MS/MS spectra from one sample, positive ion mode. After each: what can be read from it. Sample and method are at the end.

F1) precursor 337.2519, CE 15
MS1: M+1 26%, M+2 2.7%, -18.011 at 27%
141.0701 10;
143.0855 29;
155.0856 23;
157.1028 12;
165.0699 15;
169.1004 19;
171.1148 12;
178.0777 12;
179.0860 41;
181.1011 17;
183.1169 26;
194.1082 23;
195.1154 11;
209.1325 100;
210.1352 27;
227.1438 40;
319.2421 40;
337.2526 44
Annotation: Reads as calcium adduct ion (CaC18H37N2O+). (p = 0.56). RT = 258 s

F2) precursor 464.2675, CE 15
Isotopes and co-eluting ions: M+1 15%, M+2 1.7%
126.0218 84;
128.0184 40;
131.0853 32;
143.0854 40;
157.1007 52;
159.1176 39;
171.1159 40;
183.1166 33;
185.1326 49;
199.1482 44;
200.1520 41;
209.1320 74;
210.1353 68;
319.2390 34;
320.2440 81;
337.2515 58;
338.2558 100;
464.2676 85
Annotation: By mass alone: 159.1176 C12H15+, 143.0854 C11H11+, 131.0853 C10H11+. RT = 258 s

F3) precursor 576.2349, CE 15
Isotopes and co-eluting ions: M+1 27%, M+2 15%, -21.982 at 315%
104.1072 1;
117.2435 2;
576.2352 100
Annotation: Ion formula C26H44KNNaO7S+; adduct and structure open. Another ion of the same compound would help confirm this. RT = 261 s

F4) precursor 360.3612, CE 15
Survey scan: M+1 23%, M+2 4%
117.0706 5 C9H9+;
119.0862 14 C9H11+;
121.1028 7;
145.1021 8 C11H13+;
160.0622 6;
160.1881 6;
193.0088 9;
195.0812 7;
203.1765 6;
213.1611 9;
243.1592 5;
268.3010 80 C18H38N+;
269.2960 8;
269.3026 9;
299.1292 6;
303.1351 5;
319.1449 9;
360.3610 100 precursor
Annotation: [M]+ of C25H46N; a weak lead is Cetalkonium, CCCCCCCCCCCCCCCC[N+](C)(C)Cc1ccccc1 or something close to it. Class: Benzene and substituted derivatives. (p = 0.56). RT = 282 s.
Ranked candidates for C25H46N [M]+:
Cetalkonium, CCCCCCCCCCCCCCCC[N+](C)(C)Cc1ccccc1: 56%
something else: 44%

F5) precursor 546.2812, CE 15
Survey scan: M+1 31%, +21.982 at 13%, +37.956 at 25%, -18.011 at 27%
105.0721 19;
119.0849 25 C9H11+;
125.0006 30 C2H6O4P+;
129.0707 16 C10H9+;
131.0854 20 C10H11+;
133.1001 15;
145.1010 21 C11H13+;
159.1180 14 C12H15+;
161.1335 15 C12H17+;
184.0737 100 C5H15NO4P+;
188.0179 17;
203.1794 37 C15H23+;
269.2261 49 C20H29+;
287.2379 15 C20H31O+;
361.2703 56;
363.2855 20;
461.2660 26 C23H42O7P+;
487.2773 24
Annotation: Likely the lipid LPS 20:4 (C26H44NO9P, [M+H]+). This scan alone may not settle the call. (p = 0.81). RT = 291 s

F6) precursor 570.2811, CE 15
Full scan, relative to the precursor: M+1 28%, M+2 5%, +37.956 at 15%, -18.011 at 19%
104.1076 26 C5H14NO+;
105.0702 39 C8H9+;
106.0511 33;
117.0695 30 C9H9+;
119.0872 30;
125.0005 20 C2H6O4P+;
129.0705 27 C10H9+;
131.0849 44 C10H11+;
143.0858 20 C11H11+;
145.1032 28;
157.1026 26;
171.1151 20;
175.1480 25 C13H19+;
184.0727 97 C5H15NO4P+;
185.0761 21;
209.1340 22;
385.2752 100 C25H37O3+;
386.2694 23 C24H36NO3+
Annotation: Likely the lipid LPS 22:6 (C28H44NO9P, [M+H]+). (p = 0.74). RT = 292 s

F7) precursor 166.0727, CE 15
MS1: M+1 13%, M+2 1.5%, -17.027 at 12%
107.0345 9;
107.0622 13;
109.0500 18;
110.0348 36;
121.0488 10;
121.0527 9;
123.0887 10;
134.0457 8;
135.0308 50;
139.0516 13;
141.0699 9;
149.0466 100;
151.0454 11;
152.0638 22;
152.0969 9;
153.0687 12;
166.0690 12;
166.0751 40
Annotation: Losses from the precursor: NH3 to 149.0466, CH5N to 135.0308. By mass alone: 110.0348 C4H4N3O+, 109.0500 C3H9O4+. RT = 295 s

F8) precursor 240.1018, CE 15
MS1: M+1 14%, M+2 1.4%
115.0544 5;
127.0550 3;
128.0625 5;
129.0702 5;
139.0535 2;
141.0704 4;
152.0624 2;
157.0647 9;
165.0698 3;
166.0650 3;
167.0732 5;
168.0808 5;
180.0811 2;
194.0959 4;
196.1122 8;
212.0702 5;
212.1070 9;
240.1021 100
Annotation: Reads as calcium adduct ion (CaC9H18N3O2+). (p = 0.54). RT = 297 s

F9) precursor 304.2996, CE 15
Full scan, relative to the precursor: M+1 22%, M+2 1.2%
113.0179 7;
122.0604 8;
138.0912 6;
146.0845 6;
168.0873 6;
174.1263 8;
203.0757 6;
212.2383 100 C14H30N+;
213.2374 13;
213.2454 11;
228.1366 7;
246.1478 9;
250.8712 6;
250.9678 12;
262.1781 9;
266.9998 20;
272.1656 6;
304.3011 94 precursor
Annotation: [M]+ of C21H38N; a weak lead is Benzododecinium, CCCCCCCCCCCC[N+](C)(C)Cc1ccccc1 or something close to it. Class: Benzene and substituted derivatives. (p = 0.68). RT = 303 s.
Ranked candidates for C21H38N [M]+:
Benzododecinium, CCCCCCCCCCCC[N+](C)(C)Cc1ccccc1: 36%
something else: 64%

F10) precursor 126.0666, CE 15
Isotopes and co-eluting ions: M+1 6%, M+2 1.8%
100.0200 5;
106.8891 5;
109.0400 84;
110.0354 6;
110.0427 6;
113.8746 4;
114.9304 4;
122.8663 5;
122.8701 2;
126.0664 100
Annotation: Losses from the precursor: NH3 to 109.0400. By mass alone: 109.0400 C5H5N2O+. RT = 310 s

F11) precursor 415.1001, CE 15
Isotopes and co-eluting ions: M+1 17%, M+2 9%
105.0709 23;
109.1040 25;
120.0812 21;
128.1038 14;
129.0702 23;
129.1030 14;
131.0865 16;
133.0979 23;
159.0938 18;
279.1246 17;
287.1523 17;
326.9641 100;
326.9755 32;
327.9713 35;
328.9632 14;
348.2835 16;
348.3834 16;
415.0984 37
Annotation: Ion formula C17H20KN4O6+; adduct and structure open. Another ion of the same compound would help confirm this. Some main peaks are unassigned, so the spectrum may be mixed. RT = 310 s

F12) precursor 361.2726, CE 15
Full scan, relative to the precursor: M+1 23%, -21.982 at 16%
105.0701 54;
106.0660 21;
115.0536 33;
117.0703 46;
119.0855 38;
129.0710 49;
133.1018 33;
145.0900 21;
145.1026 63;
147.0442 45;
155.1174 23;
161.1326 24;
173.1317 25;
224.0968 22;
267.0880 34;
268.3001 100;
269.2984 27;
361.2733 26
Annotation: Ion formula C23H37O3+; adduct and structure open. This scan alone may not settle the call. RT = 311 s

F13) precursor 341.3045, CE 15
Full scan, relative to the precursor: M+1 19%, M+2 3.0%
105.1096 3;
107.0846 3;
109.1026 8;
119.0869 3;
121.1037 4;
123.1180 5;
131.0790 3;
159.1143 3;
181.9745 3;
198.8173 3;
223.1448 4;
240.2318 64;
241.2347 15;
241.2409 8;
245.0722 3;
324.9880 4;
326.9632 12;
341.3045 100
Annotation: Best ion formula, uncertain: C21H41O3+. May be an in-source fragment. RT = 318 s

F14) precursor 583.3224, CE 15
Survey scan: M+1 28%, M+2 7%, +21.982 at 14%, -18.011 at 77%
104.1082 2;
109.0294 3;
109.1031 2;
125.0002 2;
145.0999 2;
155.0107 80 C3H8O5P+;
156.0130 4;
243.0264 2;
299.0529 2;
317.0665 4;
341.3043 100 C21H41O3+;
342.3072 22;
343.3112 3;
361.2726 4;
411.3083 2;
421.2681 7;
429.3177 4;
565.3124 4
Annotation: A weak lead: LPI 18:0, C27H53O12P, [M+H-H2O]+. (p = 0.65). RT = 319 s

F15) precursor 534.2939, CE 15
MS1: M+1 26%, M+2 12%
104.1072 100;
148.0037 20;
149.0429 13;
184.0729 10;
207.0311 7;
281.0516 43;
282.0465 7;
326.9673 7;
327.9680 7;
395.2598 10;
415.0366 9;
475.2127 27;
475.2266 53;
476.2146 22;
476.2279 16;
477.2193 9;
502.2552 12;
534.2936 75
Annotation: Best ion formula, uncertain: C24H50KNO7P+. This scan alone may not settle the call. RT = 320 s

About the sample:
Acquired on: Waters SYNAPT G2-S
